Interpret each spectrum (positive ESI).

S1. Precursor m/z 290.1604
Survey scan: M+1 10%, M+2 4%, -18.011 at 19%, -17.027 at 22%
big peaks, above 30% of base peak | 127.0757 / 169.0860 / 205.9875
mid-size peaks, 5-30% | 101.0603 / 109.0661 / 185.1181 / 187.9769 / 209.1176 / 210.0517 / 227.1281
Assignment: Best ion formula, uncertain: C13H24NO6+. This spectrum alone may not be enough to confirm it. Retention time: 3.9 min. CE 30.
Assigned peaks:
227.1281 C12H19O4+ (CH5NO2 lost)
209.1176 C12H17O3+ (CH7NO3 lost)
185.1181 C10H17O3+ (C3H7NO3 lost)
169.0860 C9H13O3+ (C4H11NO3 lost)
127.0757 C7H11O2+ (C6H13NO4 lost)
109.0661 C7H9O+ (C6H15NO5 lost)
101.0603 C5H9O2+ (C8H15NO4 lost)

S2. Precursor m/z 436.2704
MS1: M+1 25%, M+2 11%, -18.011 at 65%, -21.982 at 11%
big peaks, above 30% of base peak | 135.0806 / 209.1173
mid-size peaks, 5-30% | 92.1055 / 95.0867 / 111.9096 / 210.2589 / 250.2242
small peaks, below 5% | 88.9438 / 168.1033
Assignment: Likely CC(C)OCC(O)COc1ccc(C(C)(C)c2ccc(OCC(O)CO)cc2)cc1 (C24H34O6, [M+NH4]+). Class: Benzene and substituted derivatives. Retention time: 4.0 min. CE 30.
Assigned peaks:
209.1173 C12H17O3+
168.1033 C9H14NO2+
135.0806 C9H11O+
95.0867 C7H11+
Chance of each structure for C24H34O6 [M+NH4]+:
CC(C)OCC(O)COc1ccc(C(C)(C)c2ccc(OCC(O)CO)cc2)cc1: 76%
none of these: 24%

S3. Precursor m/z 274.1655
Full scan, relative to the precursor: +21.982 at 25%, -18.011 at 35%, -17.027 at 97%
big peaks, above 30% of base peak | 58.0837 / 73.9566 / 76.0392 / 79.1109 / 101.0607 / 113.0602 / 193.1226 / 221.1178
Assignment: Best ion formula, uncertain: C13H24NO5+. A better scan would help confirm this. Retention time: 3.9 min. CE 30.
Assigned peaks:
221.1178 C13H17O3+ (2 H2O + NH3 lost)
193.1226 C12H17O2+ (CH7NO3 lost)
113.0602 C6H9O2+ (C7H15NO3 lost)
101.0607 C5H9O2+ (C8H15NO3 lost)
76.0392 C2H6NO2+ (C11H18O3 lost)

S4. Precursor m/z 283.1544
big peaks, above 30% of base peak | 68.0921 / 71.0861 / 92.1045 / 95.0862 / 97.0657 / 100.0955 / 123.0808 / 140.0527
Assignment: Best ion formula, uncertain: C15H23O5+. The spectrum may be mixed. Retention time: 3.8 min. CE 30.
Assigned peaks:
123.0808 C8H11O+ (C7H12O4 lost)
97.0657 C6H9O+ (C9H14O4 lost)
95.0862 C7H11+ (C8H12O5 lost)
71.0861 C5H11+

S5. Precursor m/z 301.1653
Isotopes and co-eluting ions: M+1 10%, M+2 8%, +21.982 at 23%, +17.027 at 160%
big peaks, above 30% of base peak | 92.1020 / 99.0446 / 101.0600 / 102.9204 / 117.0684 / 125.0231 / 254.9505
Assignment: Best ion formula, uncertain: C15H25O6+. This ion alone may not settle the call. Retention time: 3.8 min. CE 30.

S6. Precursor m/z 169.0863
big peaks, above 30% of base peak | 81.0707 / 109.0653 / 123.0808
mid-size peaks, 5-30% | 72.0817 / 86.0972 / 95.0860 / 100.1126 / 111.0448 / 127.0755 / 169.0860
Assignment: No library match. No confident formula. Mass differences fit CH2O2 to 123.0808, C2H4O2 to 109.0653. Small ions: 111.0448 C6H7O2+, 95.0860 C7H11+, 81.0707 C6H9+. The spectrum may be mixed. Retention time: 4.0 min. CE 30.

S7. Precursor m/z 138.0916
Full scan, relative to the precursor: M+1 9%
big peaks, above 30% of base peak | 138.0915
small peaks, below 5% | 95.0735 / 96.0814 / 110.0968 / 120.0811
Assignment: Ion C8H12NO+, likely [M+H]+ of C8H11NO; structure open. Retention time: 4.0 min. CE 30.
Assigned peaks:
138.0915 precursor
120.0811 C8H10N+ (H2O lost)
110.0968 C7H12N+ (CO lost)
96.0814 C6H10N+ (C2H2O lost)

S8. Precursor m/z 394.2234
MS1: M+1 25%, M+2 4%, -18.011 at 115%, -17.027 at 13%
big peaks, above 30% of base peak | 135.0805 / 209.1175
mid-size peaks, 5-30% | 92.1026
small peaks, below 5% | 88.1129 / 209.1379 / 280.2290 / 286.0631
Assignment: [M+NH4]+ of C21H28O6; best candidate, uncertain: Bisphenol A bis(2,3-dihydroxypropyl) ether, CC(C)(c1ccc(OCC(O)CO)cc1)c1ccc(OCC(O)CO)cc1. Class: Benzene and substituted derivatives. Retention time: 3.9 min. CE 30.
Assigned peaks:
209.1175 C12H17O3+ (C9H15NO3 lost)
135.0805 C9H11O+
Chance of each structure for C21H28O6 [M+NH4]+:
Bisphenol A bis(2,3-dihydroxypropyl) ether, CC(C)(c1ccc(OCC(O)CO)cc1)c1ccc(OCC(O)CO)cc1: 54%
none of these: 46%

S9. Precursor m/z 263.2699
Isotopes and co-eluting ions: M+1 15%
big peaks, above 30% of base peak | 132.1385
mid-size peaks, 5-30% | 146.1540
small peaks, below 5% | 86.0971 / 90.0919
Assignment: The ion at 132.1385 would be the monomer if this is a proton-bound dimer. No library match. No confident formula. Small ions: 146.1540 C8H20NO+, 132.1385 C7H18NO+. Retention time: 4.0 min. CE 30.

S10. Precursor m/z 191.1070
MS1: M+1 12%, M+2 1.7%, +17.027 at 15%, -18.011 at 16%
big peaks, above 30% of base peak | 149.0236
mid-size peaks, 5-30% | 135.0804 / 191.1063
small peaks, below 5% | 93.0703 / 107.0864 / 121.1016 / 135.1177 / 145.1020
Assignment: Ion formula C12H15O2+; adduct and structure open. This ion alone may not settle the call. Much of the strong signal is not assigned to this ion. Retention time: 3.9 min. CE 30.

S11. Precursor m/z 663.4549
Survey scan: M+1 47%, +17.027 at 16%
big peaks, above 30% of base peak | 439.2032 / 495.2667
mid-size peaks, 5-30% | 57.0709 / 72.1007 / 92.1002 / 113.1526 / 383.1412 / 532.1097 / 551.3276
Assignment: [M+H]+ of C42H63O4P; best candidate, uncertain: Tris(2,4-di-tert-butylphenyl)phosphate, CC(C)(C)c1ccc(OP(=O)(Oc2ccc(C(C)(C)C)cc2C(C)(C)C)Oc2ccc(C(C)(C)C)cc2C(C)(C)C)c(C(C)(C)C)c1. Class: Organic phosphoric acids and derivatives. A better scan would help confirm this. Retention time: 3.9 min. CE 30.
Assigned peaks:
495.2667 C30H40O4P+ (C12H24 lost)
383.1412 C22H24O4P+
57.0709 C4H9+
Chance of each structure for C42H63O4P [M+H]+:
Tris(2,4-di-tert-butylphenyl)phosphate, CC(C)(C)c1ccc(OP(=O)(Oc2ccc(C(C)(C)C)cc2C(C)(C)C)Oc2ccc(C(C)(C)C)cc2C(C)(C)C)c(C(C)(C)C)c1: 58%
none of these: 42%

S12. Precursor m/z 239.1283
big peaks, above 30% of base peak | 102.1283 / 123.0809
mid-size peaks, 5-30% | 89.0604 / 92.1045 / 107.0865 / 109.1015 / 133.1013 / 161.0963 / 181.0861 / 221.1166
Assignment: Best ion formula, uncertain: C13H19O4+. Possibly formed in the source. The spectrum may be mixed. Retention time: 3.8 min. CE 30.
Assigned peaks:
181.0861 C10H13O3+ (C3H6O lost)
161.0963 C11H13O+ (C2H6O3 lost)
133.1013 C10H13+ (C3H6O4 lost)
123.0809 C8H11O+ (C5H8O3 lost)
109.1015 C8H13+ (C5H6O4 lost)
107.0865 C8H11+ (C5H8O4 lost)
89.0604 C4H9O2+ (C9H10O2 lost)

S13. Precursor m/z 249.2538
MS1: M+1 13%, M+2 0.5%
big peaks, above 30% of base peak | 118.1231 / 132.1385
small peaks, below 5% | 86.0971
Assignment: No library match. No confident formula. Small ions: 132.1385 C7H18NO+, 118.1231 C6H16NO+. Retention time: 3.8 min. CE 30.

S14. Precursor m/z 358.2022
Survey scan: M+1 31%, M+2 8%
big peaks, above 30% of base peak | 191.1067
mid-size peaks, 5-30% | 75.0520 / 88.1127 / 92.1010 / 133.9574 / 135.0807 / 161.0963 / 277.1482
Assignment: Best ion formula, uncertain: C21H28NO4+. This ion alone may not settle the call. Retention time: 3.9 min. CE 30.

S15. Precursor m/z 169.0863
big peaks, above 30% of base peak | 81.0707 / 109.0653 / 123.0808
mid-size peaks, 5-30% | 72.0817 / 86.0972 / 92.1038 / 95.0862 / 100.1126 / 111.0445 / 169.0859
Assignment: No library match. No confident formula. Mass differences fit CH2O2 to 123.0808, C2H4O2 to 109.0653. Small ions: 109.0653 C7H9O+, 95.0862 C7H11+, 81.0707 C6H9+. The spectrum may be mixed. Retention time: 3.8 min. CE 30.

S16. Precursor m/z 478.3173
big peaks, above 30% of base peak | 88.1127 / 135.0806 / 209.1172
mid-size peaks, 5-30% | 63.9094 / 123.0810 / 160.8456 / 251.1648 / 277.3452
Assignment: Best ion formula, uncertain: C27H44NO6+. Class: Benzene and substituted derivatives. The spectrum may be mixed. Retention time: 3.9 min. CE 30.
Assigned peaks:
251.1648 C15H23O3+
135.0806 C9H11O+
123.0810 C8H11O+

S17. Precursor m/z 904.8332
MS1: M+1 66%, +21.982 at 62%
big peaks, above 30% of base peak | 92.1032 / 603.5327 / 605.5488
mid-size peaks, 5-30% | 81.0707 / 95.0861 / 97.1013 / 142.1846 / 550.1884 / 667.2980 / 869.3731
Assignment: Ion formula C57H110NO6+; adduct and structure open. Much of the strong signal is not assigned to this ion. Retention time: 3.8 min. CE 30.

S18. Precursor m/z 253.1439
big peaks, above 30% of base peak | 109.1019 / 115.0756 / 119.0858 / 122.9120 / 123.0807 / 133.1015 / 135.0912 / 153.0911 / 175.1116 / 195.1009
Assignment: Best ion formula, uncertain: C14H21O4+. A better scan would help confirm this. The spectrum may be mixed. Retention time: 3.8 min. CE 30.
Assigned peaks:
153.0911 C9H13O2+ (C5H8O2 lost)
133.1015 C10H13+ (C4H8O4 lost)
123.0807 C8H11O+ (C6H10O3 lost)
119.0858 C9H11+ (C5H10O4 lost)
115.0756 C6H11O2+ (C8H10O2 lost)
109.1019 C8H13+ (C6H8O4 lost)
Chance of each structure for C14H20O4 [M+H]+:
COC(=O)C12CC(C=C(C)C)CC(C)(C1)OC2=O: 9%
COC1=C(C)C(=O)C(C(=O)C(C)C)C(=O)C1(C)C: 6%
Gracilioether F, CCC1CC2(CC)OC(=O)C3(CC)OC(=O)C1C23: 6%
C=C(C)C1CCC2(C)COC(=O)C2(OC(C)=O)C1: 3%
none of these: 76%

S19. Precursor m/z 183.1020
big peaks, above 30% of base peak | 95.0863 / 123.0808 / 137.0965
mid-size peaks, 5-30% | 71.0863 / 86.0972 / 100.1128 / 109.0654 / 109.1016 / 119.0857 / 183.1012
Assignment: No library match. No confident formula. Mass differences fit CH2O2 to 137.0965, C2H4O2 to 123.0808. Small ions: 119.0857 C9H11+, 109.1016 C8H13+, 109.0654 C7H9O+, 95.0863 C7H11+, 71.0863 C5H11+. The spectrum may be mixed. Retention time: 4.0 min. CE 30.

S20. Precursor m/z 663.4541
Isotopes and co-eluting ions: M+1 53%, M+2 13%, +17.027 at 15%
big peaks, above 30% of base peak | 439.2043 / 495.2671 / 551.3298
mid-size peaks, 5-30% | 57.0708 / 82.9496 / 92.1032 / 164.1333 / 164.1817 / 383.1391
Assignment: Likely Tris(2,4-di-tert-butylphenyl)phosphate, CC(C)(C)c1ccc(OP(=O)(Oc2ccc(C(C)(C)C)cc2C(C)(C)C)Oc2ccc(C(C)(C)C)cc2C(C)(C)C)c(C(C)(C)C)c1 (C42H63O4P, [M+H]+). Class: Organic phosphoric acids and derivatives. Retention time: 3.8 min. CE 30.
Assigned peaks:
551.3298 C34H48O4P+ (C8H16 lost)
495.2671 C30H40O4P+ (C12H24 lost)
439.2043 C26H32O4P+
57.0708 C4H9+ (piece *C(C)(C)C)
Chance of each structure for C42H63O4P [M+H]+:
Tris(2,4-di-tert-butylphenyl)phosphate, CC(C)(C)c1ccc(OP(=O)(Oc2ccc(C(C)(C)C)cc2C(C)(C)C)Oc2ccc(C(C)(C)C)cc2C(C)(C)C)c(C(C)(C)C)c1: 76%
tris(3,5-ditert-butylphenyl) phosphate, CC(C)(C)c1cc(OP(=O)(Oc2cc(C(C)(C)C)cc(C(C)(C)C)c2)Oc2cc(C(C)(C)C)cc(C(C)(C)C)c2)cc(C(C)(C)C)c1: 4%
none of these: 20%

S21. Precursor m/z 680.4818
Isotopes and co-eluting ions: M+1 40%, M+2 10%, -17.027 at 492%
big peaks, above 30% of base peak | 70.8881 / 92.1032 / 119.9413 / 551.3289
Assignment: Ion formula C42H67NO4P+; adduct and structure open. This ion alone may not settle the call. Much of the strong signal is not assigned to this ion. Retention time: 3.9 min. CE 30.

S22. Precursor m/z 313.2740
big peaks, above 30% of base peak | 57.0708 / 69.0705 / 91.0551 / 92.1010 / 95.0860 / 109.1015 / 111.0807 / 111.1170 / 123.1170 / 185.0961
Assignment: Ion C19H37O3+, likely [M+H]+ of C19H36O3; structure open. The spectrum may be mixed. Retention time: 3.8 min. CE 30.
Assigned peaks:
123.1170 C9H15+ (C10H22O3 lost)
111.1170 C8H15+
111.0807 C7H11O+
109.1015 C8H13+
95.0860 C7H11+
91.0551 C7H7+
69.0705 C5H9+
57.0708 C4H9+

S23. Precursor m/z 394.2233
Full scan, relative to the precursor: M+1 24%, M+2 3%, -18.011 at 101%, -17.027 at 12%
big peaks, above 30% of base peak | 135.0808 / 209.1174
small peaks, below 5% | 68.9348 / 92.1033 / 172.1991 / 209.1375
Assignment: [M+NH4]+ of C21H28O6; best candidate, uncertain: Bisphenol A bis(2,3-dihydroxypropyl) ether, CC(C)(c1ccc(OCC(O)CO)cc1)c1ccc(OCC(O)CO)cc1. Class: Benzene and substituted derivatives. Retention time: 4.0 min. CE 30.
Assigned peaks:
209.1174 C12H17O3+ (C9H15NO3 lost)
135.0808 C9H11O+
Chance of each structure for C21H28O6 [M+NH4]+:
Bisphenol A bis(2,3-dihydroxypropyl) ether, CC(C)(c1ccc(OCC(O)CO)cc1)c1ccc(OCC(O)CO)cc1: 54%
none of these: 46%

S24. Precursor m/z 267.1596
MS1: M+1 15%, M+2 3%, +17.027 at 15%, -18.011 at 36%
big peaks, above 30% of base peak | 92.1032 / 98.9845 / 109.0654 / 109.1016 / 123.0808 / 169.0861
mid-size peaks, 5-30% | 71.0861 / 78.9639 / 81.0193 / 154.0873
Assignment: Best ion formula, uncertain: C15H23O4+. Retention time: 3.9 min. CE 30.
Assigned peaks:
169.0861 C9H13O3+ (C6H10O lost)
123.0808 C8H11O+ (C7H12O3 lost)
109.1016 C8H13+ (C7H10O4 lost)
109.0654 C7H9O+ (C8H14O3 lost)
81.0193 CH5O4+ (C14H18 lost)
71.0861 C5H11+ (C10H12O4 lost)

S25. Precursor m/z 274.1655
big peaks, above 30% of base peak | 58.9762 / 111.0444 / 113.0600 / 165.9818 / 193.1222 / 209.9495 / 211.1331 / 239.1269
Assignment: Ion formula C13H24NO5+; adduct and structure open. A better scan would help confirm this. The spectrum may be mixed. Retention time: 4.0 min. CE 30.

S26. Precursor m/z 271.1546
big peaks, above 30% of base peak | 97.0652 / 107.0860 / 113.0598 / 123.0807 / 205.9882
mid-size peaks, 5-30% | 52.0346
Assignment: Best ion formula, uncertain: C14H23O5+. This ion alone may not settle the call. The spectrum may be mixed. Retention time: 3.9 min. CE 30.
Assigned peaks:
123.0807 C8H11O+ (C6H12O4 lost)
113.0598 C6H9O2+ (C8H14O3 lost)
107.0860 C8H11+ (C6H12O5 lost)
97.0652 C6H9O+ (C8H14O4 lost)

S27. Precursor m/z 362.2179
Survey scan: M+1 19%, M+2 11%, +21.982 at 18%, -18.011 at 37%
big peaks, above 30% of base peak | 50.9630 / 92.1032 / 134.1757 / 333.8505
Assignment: Best ion formula, uncertain: C17H32NO7+. A better scan would help confirm this. Much of the strong signal is not assigned to this ion. Retention time: 4.0 min. CE 30.

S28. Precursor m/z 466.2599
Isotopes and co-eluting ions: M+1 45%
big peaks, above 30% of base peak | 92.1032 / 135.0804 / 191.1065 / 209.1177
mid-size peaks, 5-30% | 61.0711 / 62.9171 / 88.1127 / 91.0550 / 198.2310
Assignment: Best ion formula, uncertain: C28H36NO5+. A better scan would help confirm this. Retention time: 4.0 min. CE 30.

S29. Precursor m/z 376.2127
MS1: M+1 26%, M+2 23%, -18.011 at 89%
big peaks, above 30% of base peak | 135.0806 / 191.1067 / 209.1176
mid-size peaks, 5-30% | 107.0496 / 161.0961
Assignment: Likely Bisphenol A (2,3-dihydroxypropyl) glycidyl ether, CC(C)(c1ccc(OCC(O)CO)cc1)c1ccc(OCC2CO2)cc1 (C21H26O5, [M+NH4]+). Class: Benzene and substituted derivatives. Retention time: 3.8 min. CE 30.
Assigned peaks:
209.1176 C12H17O3+ (piece *C(C)(C)c1ccc(OCC(O)CO)cc1)
161.0961 C11H13O+
135.0806 C9H11O+
107.0496 C7H7O+
Chance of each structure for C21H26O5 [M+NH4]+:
Bisphenol A (2,3-dihydroxypropyl) glycidyl ether, CC(C)(c1ccc(OCC(O)CO)cc1)c1ccc(OCC2CO2)cc1: 88%
none of these: 12%

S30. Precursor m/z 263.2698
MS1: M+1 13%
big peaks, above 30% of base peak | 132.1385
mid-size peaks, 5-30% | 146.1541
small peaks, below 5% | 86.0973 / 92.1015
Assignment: The ion at 132.1385 would be the monomer if this is a proton-bound dimer. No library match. No confident formula. Small ions: 146.1541 C8H20NO+, 132.1385 C7H18NO+. Retention time: 3.9 min. CE 30.

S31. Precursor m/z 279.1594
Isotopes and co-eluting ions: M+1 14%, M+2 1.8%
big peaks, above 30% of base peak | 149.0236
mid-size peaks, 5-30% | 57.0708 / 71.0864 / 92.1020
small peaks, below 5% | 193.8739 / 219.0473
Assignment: [M+H]+ of C16H22O4; best candidate, uncertain: MEHP, CCCCC(CC)COC(=O)c1ccccc1C(=O)O. Class: Benzene and substituted derivatives. Retention time: 3.8 min. CE 30.
Assigned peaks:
149.0236 C8H5O3+ (C8H18O lost)
71.0864 C5H11+
57.0708 C4H9+
Chance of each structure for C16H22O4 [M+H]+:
MEHP, CCCCC(CC)COC(=O)c1ccccc1C(=O)O: 53%
Dibutyl phthalate, CCCCOC(=O)c1ccccc1C(=O)OCCCC: 8%
Octyl hydrogen phthalate, CCCCCCCCOC(=O)c1ccccc1C(=O)O: 6%
Diisobutyl phthalate, CC(C)COC(=O)c1ccccc1C(=O)OCC(C)C: 4%
none of these: 29%

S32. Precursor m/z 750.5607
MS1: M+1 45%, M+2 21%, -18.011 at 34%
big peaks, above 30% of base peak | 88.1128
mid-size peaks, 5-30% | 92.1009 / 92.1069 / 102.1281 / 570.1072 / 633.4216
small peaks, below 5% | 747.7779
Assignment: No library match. No confident formula. Small ions: 102.1281 C6H16N+, 88.1128 C5H14N+. Retention time: 3.8 min. CE 30.

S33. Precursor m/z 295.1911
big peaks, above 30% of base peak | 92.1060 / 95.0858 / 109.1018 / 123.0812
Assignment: Best ion formula, uncertain: C17H27O4+. The spectrum may be mixed. Retention time: 3.9 min. CE 30.
Assigned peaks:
123.0812 C8H11O+ (C9H16O3 lost)
109.1018 C8H13+ (C9H14O4 lost)
95.0858 C7H11+
Chance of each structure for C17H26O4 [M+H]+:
Phytuberin, CC(=O)OC(C)(C)C1CCC2(C)COC3(C)C=COC23C1: 30%
none of these: 70%

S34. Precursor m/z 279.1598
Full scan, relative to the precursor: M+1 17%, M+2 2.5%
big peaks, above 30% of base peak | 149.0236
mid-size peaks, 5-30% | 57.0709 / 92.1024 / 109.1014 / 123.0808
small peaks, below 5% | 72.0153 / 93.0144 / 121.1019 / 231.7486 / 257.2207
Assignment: Tentatively Dibutyl phthalate, CCCCOC(=O)c1ccccc1C(=O)OCCCC or a related isomer (C16H22O4, [M+H]+). Class: Benzene and substituted derivatives. Retention time: 3.9 min. CE 30.
Assigned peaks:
149.0236 C8H5O3+ (C8H18O lost)
123.0808 C8H11O+ (C8H12O3 lost)
109.1014 C8H13+ (C8H10O4 lost)
57.0709 C4H9+
Chance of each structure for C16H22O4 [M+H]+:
Dibutyl phthalate, CCCCOC(=O)c1ccccc1C(=O)OCCCC: 56%
Diisobutyl phthalate, CC(C)COC(=O)c1ccccc1C(=O)OCC(C)C: 9%
MEHP, CCCCC(CC)COC(=O)c1ccccc1C(=O)O: 3%
none of these: 32%

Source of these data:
Source: Homo sapiens
Instrument: Thermo Q Exactive Orbitrap
Extract: methanol
Material: melanoma cells
Method: positive ion mode, C18 reversed phase
Strain: A375
Sample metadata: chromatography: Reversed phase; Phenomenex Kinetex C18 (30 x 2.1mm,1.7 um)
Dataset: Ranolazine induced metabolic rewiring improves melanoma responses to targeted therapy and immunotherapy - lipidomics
